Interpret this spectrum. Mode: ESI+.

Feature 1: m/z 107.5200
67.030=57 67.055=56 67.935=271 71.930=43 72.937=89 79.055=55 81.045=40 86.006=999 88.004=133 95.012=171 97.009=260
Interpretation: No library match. No formula scored well. Elutes at 513 s.

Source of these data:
Organism: Mus musculus
Mass spectrometer: Q Exactive
This injection: genotype: Ldlr knockout; medium: high-fat diet; material: feces; method: RPLC positive mode Q Exactive; treatment: intermittent hypoxia and hypercapnia; health: obstructive sleep apnea model; time: age 13.5 weeks
Dataset: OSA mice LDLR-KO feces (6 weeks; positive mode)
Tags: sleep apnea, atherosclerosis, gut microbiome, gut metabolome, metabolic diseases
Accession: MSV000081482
